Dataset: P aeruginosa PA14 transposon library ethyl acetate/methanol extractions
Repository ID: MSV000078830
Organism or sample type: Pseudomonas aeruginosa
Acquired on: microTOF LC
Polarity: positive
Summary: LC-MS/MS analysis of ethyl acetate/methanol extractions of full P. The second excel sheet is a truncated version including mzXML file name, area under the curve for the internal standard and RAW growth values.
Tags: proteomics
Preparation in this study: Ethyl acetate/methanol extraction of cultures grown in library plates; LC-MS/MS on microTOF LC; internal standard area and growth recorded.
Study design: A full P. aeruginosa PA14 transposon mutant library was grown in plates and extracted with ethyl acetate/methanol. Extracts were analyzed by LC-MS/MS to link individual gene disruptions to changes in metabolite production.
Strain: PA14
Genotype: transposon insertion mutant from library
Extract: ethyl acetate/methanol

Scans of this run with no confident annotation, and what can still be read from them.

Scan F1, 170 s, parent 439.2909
• 229.1551 / 100 [C11H21N2O3+]
• 326.2020 / 75
• 211.1434 / 62 [C11H19N2O2+]
• 183.1477 / 43 [C10H19N2O+]
• 337.7859 / 18
• 230.1547 / 15 [C15H20NO+]
• 242.0835 / 15
• 289.0133 / 15
• 333.1278 / 14
• 335.1085 / 14
• 86.1020 / 13
• 69.0726 / 12
• 70.0638 / 12 [C4H8N+]
• 184.1536 / 12
• 427.1230 / 12
• 190.1000 / 12
• 230.0774 / 12 [C8H12N3O5+]
• 116.0692 / 12
• 394.7103 / 12
• 180.1192 / 11
• 333.0231 / 11
• 237.1011 / 11 [C15H13N2O+]
• 395.2550 / 11 [C21H35N2O5+]
• 172.1092 / 10 [C7H14N3O2+]
• 333.9893 / 10
• 109.0619 / 10 [C2H9N2O3+]
• 130.0686 / 10
• 212.1436 / 10 [C15H18N+]
• 290.0054 / 10
• 317.0961 / 10
• 428.0984 / 10
• 327.2159 / 9
• 368.1240 / 9
• 226.1304 / 9
• 307.0132 / 9
• 308.1925 / 9
Assignment: Ion C22H39N4O5+, likely [M+H]+ of C22H38N4O5; structure open. Likely class: Polypeptides. This scan alone may not settle the call. (p = 0.85)

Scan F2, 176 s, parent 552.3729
• 229.1562 / 100
• 211.1437 / 80 [C11H19N2O2+]
• 230.1556 / 32 [C15H20NO+]
• 183.1556 / 26
• 324.2297 / 25 [C17H30N3O3+]
• 451.4891 / 18
• 244.1336 / 14 [C15H18NO2+]
• 249.0956 / 13
• 275.9810 / 13
• 214.1210 / 13
• 419.1771 / 13
• 213.0870 / 12 [C9H13N2O4+]
• 397.1453 / 12
• 442.1921 / 12
• 381.6747 / 12
• 496.2247 / 12
• 496.7644 / 12
• 188.0665 / 11 [C6H10N3O4+]
• 342.2321 / 11 [C12H32N5O6+]
• 391.6893 / 11
• 181.0957 / 11
• 225.0580 / 11
• 257.1270 / 11
• 262.0668 / 11
• 298.0055 / 11
• 439.2432 / 11
• 395.6985 / 11
• 430.1978 / 11
• 432.2097 / 11
• 549.3000 / 11
• 120.0837 / 10
• 253.0436 / 10 [C10H9N2O6+]
• 312.2002 / 10
• 387.1736 / 10
• 425.1623 / 10
• 209.0587 / 10 [C14H9O2+]
Assignment: Ion C28H50N5O6+, likely [M+H]+ of C28H49N5O6; structure open. This scan alone may not settle the call. (p = 0.76).
Ranked candidates for C28H49N5O6 [M+H]+: CCC(C)C(N)C(=O)N1CCCC1C(=O)NC(C(=O)N1CCCC1C(=O)NC(C(=O)O)C(C)CC)C(C)CC (in silico) 0.11; CC(C)CC(N)C(=O)N1CCCC1C(=O)NC(CC(C)C)C(=O)N1CCCC1C(=O)NC(CC(C)C)C(=O)O 0.04; none of these 0.85

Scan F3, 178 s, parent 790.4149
• 383.2266 / 100
• 229.1549 / 59 [C11H21N2O3+]
• 286.1745 / 30
• 384.2245 / 23
• 790.4100 / 23 [C41H56N7O9+ precursor]
• 233.1236 / 20 [C8H17N4O4+]
• 155.0819 / 14 [C7H11N2O2+]
• 261.1256 / 13
• 390.1825 / 12
• 531.3000 / 12
• 252.1324 / 11
• 230.1554 / 11
• 136.0770 / 10 [C8H10NO+]
• 530.2982 / 10
• 408.1938 / 10
• 120.0822 / 7 [C8H10N+]
• 337.2236 / 7
• 245.1286 / 7 [C14H17N2O2+]
• 270.1482 / 7
• 234.1286 / 6
• 505.2435 / 6
• 217.1295 / 6 [C8H17N4O3+]
• 391.1848 / 6
• 287.1864 / 6
• 562.2669 / 5
• 563.2465 / 5
• 385.2308 / 5
• 627.3594 / 5
• 262.1207 / 4
• 338.2223 / 4
• 183.1508 / 4
• 292.1038 / 4
• 406.2535 / 4
• 127.0864 / 3
• 198.1273 / 3
• 719.7668 / 3
Assignment: Ion C41H56N7O9+, likely [M+H]+ of C41H55N7O9; structure open. This scan alone may not settle the call. (p = 0.81).
Ranked candidates for C41H55N7O9 [M+H]+: CCC(C)C(NC(=O)C1CCCN1C(=O)CNC(=O)C1CCCN1C(=O)C(Cc1ccccc1)NC(=O)C1CCCN1C(=O)C(N)Cc1ccc(O)cc1)C(=O)O 0.49; none of these 0.51

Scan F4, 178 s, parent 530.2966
• 229.1546 / 100 [C11H21N2O3+]
• 155.0806 / 53 [C7H11N2O2+]
• 127.0870 / 20 [C6H11N2O+]
• 303.1438 / 18 [C15H19N4O3+]
• 230.1671 / 13 [C14H20N3+]
• 305.0779 / 12 [C14H13N2O6+]
• 274.1517 / 11
• 167.0705 / 11 [C9H11O3+]
• 415.6734 / 11
• 322.3383 / 10
• 467.1846 / 10
• 352.7674 / 10
• 70.0719 / 9
• 471.2162 / 9
• 269.1615 / 9 [C12H21N4O3+]
• 286.1859 / 9 [C12H24N5O3+]
• 291.8423 / 9
• 298.0712 / 9 [C16H12NO5+]
• 425.3983 / 9
• 116.0735 / 8
• 353.1506 / 8
• 159.0941 / 8
• 263.1407 / 8
• 281.1082 / 8 [C20H13N2+]
• 336.1005 / 8
• 247.1174 / 8
• 256.1464 / 8 [C15H18N3O+]
• 280.0511 / 8
• 295.1292 / 8 [C14H19N2O5+]
• 486.1799 / 8
• 502.1628 / 8
• 513.2504 / 7
• 217.1152 / 7
• 246.1264 / 7
• 381.1265 / 7
• 398.1092 / 7
Assignment: Tentatively CCC(C)C(NC(=O)C1CCCN1C(=O)CNC(=O)C1CCCN1C(=O)C(N)Cc1ccccc1)C(=O)O or a related isomer (C27H39N5O6, [M+H]+). Likely class: Polypeptides. This scan alone may not settle the call. (p = 0.51).
Ranked candidates for C27H39N5O6 [M+H]+: CCC(C)C(NC(=O)C1CCCN1C(=O)CNC(=O)C1CCCN1C(=O)C(N)Cc1ccccc1)C(=O)O 0.29; CC(C)CC(NC(=O)C1CCCN1C(=O)CNC(=O)C1CCCN1C(=O)C(N)Cc1ccccc1)C(=O)O (in silico) 0.07; CCC(C)C(NC(=O)C1CCCN1C(=O)C(Cc1ccccc1)NC(=O)C1CCCN1C(=O)CN)C(=O)O 0.03; none of these 0.61

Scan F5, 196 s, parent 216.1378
• 159.0684 / 100
• 216.1364 / 86 [C14H18NO+ precursor]
• 158.0607 / 9 [C10H8NO+]
• 130.0661 / 8 [C9H8N+]
• 173.0804 / 8
• 198.1006 / 7
• 194.9108 / 7
• 185.9570 / 6
• 175.0651 / 5
• 185.0802 / 5
• 186.0961 / 5
• 147.0468 / 4
• 159.1425 / 4
• 160.0720 / 4
Assignment: Tentatively 4-pentyl-1H-quinolin-2-one, CCCCCc1cc(=O)[nH]c2ccccc12 or a related isomer (C14H17NO, [M+H]+). Likely class: Quinolines and derivatives. This scan alone may not settle the call. (p = 0.51)

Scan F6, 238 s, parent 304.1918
• 286.1805 / 100 [C18H24NO2+]
• 159.0689 / 30
• 198.0896 / 30
• 287.1836 / 25
• 184.0749 / 18
• 304.1958 / 15
• 176.0676 / 14
• 158.0573 / 10
• 162.0525 / 8
• 175.0653 / 8
• 172.0723 / 8
• 188.0677 / 7
• 216.1032 / 7 [C13H14NO2+]
• 183.0684 / 7
• 199.0980 / 6
• 160.0723 / 5
• 130.0647 / 5 [C9H8N+]
• 268.1675 / 5 [C18H22NO+]
• 185.0774 / 4
• 131.0665 / 4
• 227.1252 / 4
Assignment: Ion formula probably C18H26NO3+. (p = 0.61)

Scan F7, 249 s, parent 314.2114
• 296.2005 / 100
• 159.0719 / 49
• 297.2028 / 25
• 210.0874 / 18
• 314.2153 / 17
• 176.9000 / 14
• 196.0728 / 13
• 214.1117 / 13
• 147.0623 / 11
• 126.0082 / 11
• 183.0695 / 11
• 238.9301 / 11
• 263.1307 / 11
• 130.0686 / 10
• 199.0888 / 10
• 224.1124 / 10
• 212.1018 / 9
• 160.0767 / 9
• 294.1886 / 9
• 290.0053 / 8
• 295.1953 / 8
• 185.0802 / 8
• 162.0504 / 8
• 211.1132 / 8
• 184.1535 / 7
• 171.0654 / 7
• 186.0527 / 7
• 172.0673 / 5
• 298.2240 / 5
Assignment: Ion formula probably C20H28NO2+. Some main peaks are unassigned, so the spectrum may be mixed.

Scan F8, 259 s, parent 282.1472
• 159.0695 / 100
• 172.0793 / 48
• 198.0970 / 35
• 184.0787 / 30
• 160.0769 / 17 [C10H10NO+]
• 158.0591 / 14 [C10H8NO+]
• 199.1019 / 14
• 196.0755 / 12 [C13H10NO+]
• 240.1378 / 11 [C16H18NO+]
• 174.0548 / 10 [C10H8NO2+]
• 188.0755 / 9
• 186.0918 / 9 [C12H12NO+]
• 258.2630 / 9
• 173.0723 / 9
• 162.0616 / 8
• 224.8576 / 8
• 156.0859 / 8
• 200.1066 / 8 [C13H14NO+]
• 210.0903 / 8 [C14H12NO+]
• 115.0516 / 7
• 170.0654 / 7
• 130.0687 / 7
• 176.0704 / 7 [C10H10NO2+]
• 183.0741 / 7
• 224.1126 / 7
• 212.1114 / 7
• 213.1151 / 6
• 222.1037 / 6
• 269.9366 / 6
• 168.0693 / 6
• 175.0654 / 6
• 214.9615 / 6
• 185.0804 / 5
Assignment: Ion C18H20NO2+, likely [M+H]+ of C18H19NO2; structure open. This scan alone may not settle the call. (p = 0.73)

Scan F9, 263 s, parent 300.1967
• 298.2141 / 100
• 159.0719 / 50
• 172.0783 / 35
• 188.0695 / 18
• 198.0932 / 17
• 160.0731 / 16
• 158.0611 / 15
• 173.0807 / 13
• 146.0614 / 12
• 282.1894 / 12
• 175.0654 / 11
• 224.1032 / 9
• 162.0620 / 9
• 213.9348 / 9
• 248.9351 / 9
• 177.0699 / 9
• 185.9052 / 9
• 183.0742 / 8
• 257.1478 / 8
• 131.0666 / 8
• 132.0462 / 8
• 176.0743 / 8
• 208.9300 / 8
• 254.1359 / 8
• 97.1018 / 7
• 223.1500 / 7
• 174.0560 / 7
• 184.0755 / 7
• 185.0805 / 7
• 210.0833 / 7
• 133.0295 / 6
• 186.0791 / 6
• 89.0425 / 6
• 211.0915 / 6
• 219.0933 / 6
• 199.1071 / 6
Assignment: Ion formula probably C19H26NO2+. Some main peaks are unassigned, so the spectrum may be mixed.

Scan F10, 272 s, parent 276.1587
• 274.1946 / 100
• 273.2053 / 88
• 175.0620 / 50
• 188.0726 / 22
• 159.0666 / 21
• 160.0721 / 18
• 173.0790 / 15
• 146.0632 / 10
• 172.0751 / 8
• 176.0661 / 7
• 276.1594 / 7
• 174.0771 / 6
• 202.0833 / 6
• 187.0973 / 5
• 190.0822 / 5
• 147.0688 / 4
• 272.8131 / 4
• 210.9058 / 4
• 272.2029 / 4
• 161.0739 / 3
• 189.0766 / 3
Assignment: Composition C16H22NO3+; not identified further. This scan alone may not settle the call. Some main peaks are unassigned, so the spectrum may be mixed.

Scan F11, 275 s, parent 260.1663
• 260.1653 / 100 [C16H22NO2+ precursor]
• 175.0630 / 40
• 188.0704 / 9 [C11H10NO2+]
• 186.0547 / 9
• 147.0686 / 8
• 176.0656 / 5
• 146.0585 / 5 [C9H8NO+]
• 258.1476 / 4
• 187.0544 / 2
• 189.0739 / 2
• 174.0535 / 2 [C10H8NO2+]
• 200.1009 / 2
• 202.0898 / 2
• 104.0538 / 1
• 162.0570 / 1
• 148.0734 / 1
Assignment: Ion C16H22NO2+, likely [M+H]+ of C16H21NO2; structure open. (p = 0.78).
Ranked candidates for C16H21NO2 [M+H]+: 2-heptyl-3-hydroxy-4(1H)-Quinolone, CCCCCCCc1nc2ccccc2c(O)c1O 0.39; none of these 0.61

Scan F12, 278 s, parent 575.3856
• 288.1977 / 100 [C18H26NO2+]
• 314.2130 / 33 [C20H28NO2+]
• 289.1999 / 15
• 286.1805 / 12 [C18H24NO2+]
• 298.2181 / 9 [C20H28NO+]
• 315.2177 / 7
• 459.3242 / 6
• 296.2037 / 6 [C20H26NO+]
• 162.0517 / 6
• 124.9942 / 5
• 212.1019 / 5
• 173.9369 / 5
• 184.0671 / 5
• 260.1682 / 4
• 264.1657 / 4
• 312.2003 / 4
• 299.2285 / 4
• 461.0744 / 4
• 512.9768 / 4
• 346.9023 / 4
• 188.0665 / 4
• 224.0933 / 4 [C11H14NO4+]
• 290.0488 / 4
• 300.1959 / 4 [C19H26NO2+]
• 433.2573 / 4
• 172.0673 / 4
• 382.8711 / 4
• 520.5986 / 4
• 175.0652 / 4
• 316.2382 / 4
• 299.1070 / 3
• 159.0702 / 3
• 174.0546 / 3
• 547.5834 / 3
• 316.1093 / 3
• 410.3499 / 3
Assignment: Ion C36H51N2O4+, likely [2M+H]+ of C18H25NO2; structure open. Another ion of the same compound would help confirm this. (p = 0.85)

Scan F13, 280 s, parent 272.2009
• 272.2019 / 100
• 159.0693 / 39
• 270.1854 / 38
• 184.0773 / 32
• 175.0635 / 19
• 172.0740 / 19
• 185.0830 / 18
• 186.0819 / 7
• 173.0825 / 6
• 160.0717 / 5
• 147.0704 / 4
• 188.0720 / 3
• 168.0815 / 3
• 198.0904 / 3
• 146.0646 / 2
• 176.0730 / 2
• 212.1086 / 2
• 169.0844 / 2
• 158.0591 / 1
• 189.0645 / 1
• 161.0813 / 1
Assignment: Ion C18H26NO+, likely [M+H]+ of C18H25NO; structure open.

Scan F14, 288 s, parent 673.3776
• 381.2567 / 100 [C20H38NaO5+]
• 673.3761 / 82 [C32H58NaO13+ precursor]
• 315.1050 / 67
• 527.3123 / 24 [C24H47O12+]
• 503.2493 / 16
• 263.0431 / 15
• 382.2677 / 14
• 185.0076 / 10
• 211.1243 / 10
• 245.0275 / 10
• 316.1111 / 9
• 239.0874 / 9
• 537.2233 / 8
• 543.2803 / 8 [C25H44NaO11+]
• 171.0673 / 8
• 169.0619 / 8
• 305.1223 / 7
• 347.1391 / 7
• 269.1055 / 7
• 295.1510 / 7
• 504.2460 / 7
• 281.0546 / 6
• 528.3162 / 6
• 217.1345 / 6
• 246.0963 / 6
• 346.1422 / 6
• 317.1199 / 5
• 628.4817 / 5
• 333.1003 / 5
• 273.1394 / 5
• 569.4542 / 5
• 391.1626 / 5 [C17H27O10+]
• 185.0886 / 5
• 385.1313 / 5
• 508.2803 / 5
• 147.0698 / 4
Assignment: Tentatively Rha-Rha-C10-C10, CCCCCCCC(CC(=O)O)OC(=O)CC(CCCCCCC)OC1OC(C)C(O)C(O)C1OC1OC(C)C(O)C(O)C1O or a related isomer (C32H58O13, [M+Na]+). Likely class: Fatty Acyls. This scan alone may not settle the call. (p = 0.61).
Ranked candidates for C32H58O13 [M+Na]+: Rha-Rha-C10-C10, CCCCCCCC(CC(=O)O)OC(=O)CC(CCCCCCC)OC1OC(C)C(O)C(O)C1OC1OC(C)C(O)C(O)C1O 0.61; CCCCCCCC(CC(=O)O)OC(=O)CC(CCCCCCC)OC1OC(C)C(O)C(OC2OC(C)C(O)C(O)C2O)C1O 0.05; CCCCCCCC(CC(=O)O)OC(=O)CC(CCCCCCC)OC1(OC2OC(C)C(O)C(O)C2O)COC(C)C(O)C1O 0.05; CCCCCC(C)C(CC(=O)O)OC(=O)CC(OC1OC(C)C(O)C(O)C1OC1OC(C)C(O)C(O)C1O)C(C)CCCCC 0.04; none of these 0.25

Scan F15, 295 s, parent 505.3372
• 153.1268 / 100 [C10H17O+]
• 171.1404 / 78
• 135.1165 / 25 [C10H15+]
• 154.1291 / 14
• 69.0727 / 13
• 97.0663 / 12 [C6H9O+]
• 129.1255 / 9 [C8H17O+]
• 498.0304 / 9
• 93.0808 / 8
• 361.0411 / 8
• 83.0891 / 8
• 168.0116 / 8
• 125.1013 / 7
• 399.2574 / 7 [C18H39O9+]
• 85.0291 / 7 [C4H5O2+]
• 137.1259 / 7
• 98.0714 / 7
• 189.1483 / 7 [C10H21O3+]
• 65.8846 / 6
• 317.1192 / 6
• 170.1582 / 6
• 230.0196 / 6
• 111.0815 / 6 [C7H11O+]
• 503.3075 / 6
• 214.1587 / 6
• 203.0206 / 5 [C7H7O7+]
• 188.1280 / 5
• 313.2828 / 5
• 153.0561 / 3
Assignment: Likely Rha-C10-C10, CCCCCCCC(CC(=O)O)OC(=O)CC(CCCCCCC)OC1OC(C)C(O)C(O)C1O or a close isomer (C26H48O9, [M+H]+). Likely class: Fatty Acyls. (p = 0.74).
Ranked candidates for C26H48O9 [M+H]+: Rha-C10-C10, CCCCCCCC(CC(=O)O)OC(=O)CC(CCCCCCC)OC1OC(C)C(O)C(O)C1O 0.74; none of these 0.26

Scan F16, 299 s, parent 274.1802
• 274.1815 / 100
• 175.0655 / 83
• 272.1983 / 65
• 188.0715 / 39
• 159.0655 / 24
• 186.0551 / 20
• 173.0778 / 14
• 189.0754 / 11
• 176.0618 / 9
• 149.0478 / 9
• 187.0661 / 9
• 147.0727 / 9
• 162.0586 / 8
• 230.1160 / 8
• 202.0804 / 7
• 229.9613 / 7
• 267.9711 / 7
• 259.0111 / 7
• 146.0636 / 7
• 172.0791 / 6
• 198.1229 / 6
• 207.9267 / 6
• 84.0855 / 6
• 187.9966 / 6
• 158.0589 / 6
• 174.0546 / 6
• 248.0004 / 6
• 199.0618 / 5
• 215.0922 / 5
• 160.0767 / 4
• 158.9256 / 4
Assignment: Ion formula probably C17H24NO2+. This scan alone may not settle the call. Some main peaks are unassigned, so the spectrum may be mixed.
